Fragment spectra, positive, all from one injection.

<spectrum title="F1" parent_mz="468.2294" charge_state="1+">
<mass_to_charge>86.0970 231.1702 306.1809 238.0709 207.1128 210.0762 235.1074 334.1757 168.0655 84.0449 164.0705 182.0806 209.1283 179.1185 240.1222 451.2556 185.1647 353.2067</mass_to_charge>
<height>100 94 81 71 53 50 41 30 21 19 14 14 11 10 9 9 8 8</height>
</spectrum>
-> Fragments with one fitting formula: 86.0970 C5H12N+, 84.0449 C4H6NO+. Observed at 282 s.

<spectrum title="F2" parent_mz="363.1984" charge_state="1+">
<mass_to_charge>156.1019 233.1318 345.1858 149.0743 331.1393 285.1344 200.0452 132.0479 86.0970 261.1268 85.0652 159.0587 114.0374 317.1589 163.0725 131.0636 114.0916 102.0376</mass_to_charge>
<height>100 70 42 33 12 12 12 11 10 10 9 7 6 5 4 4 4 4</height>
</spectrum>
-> Fragments with one fitting formula: 86.0970 C5H12N+, 85.0652 C5H9O+. Observed at 280 s.

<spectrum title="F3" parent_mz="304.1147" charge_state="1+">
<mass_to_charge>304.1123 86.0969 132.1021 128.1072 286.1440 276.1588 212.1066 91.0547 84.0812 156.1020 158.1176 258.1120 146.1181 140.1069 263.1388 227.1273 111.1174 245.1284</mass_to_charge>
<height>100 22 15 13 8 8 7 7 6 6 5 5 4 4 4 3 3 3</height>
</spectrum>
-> Fragments with one fitting formula: 156.1020 C8H14NO2+, 146.1181 C7H16NO2+, 132.1021 C6H14NO2+, 128.1072 C7H14NO+, 111.1174 C8H15+, 91.0547 C7H7+, 86.0969 C5H12N+, 84.0812 C5H10N+. Ranked ion formulas (unconfirmed): C11H18N3O7+ 0.31. Observed at 277 s.

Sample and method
Organism: Alteromonas
MS platform: Q Exactive
Preparation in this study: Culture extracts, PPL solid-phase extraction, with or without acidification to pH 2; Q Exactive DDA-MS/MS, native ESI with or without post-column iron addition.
Sample: method: native ESI with post-column iron addition; extract: PPL SPE, acidified to pH 2; genotype: wild type; medium: iron-free medium
Project: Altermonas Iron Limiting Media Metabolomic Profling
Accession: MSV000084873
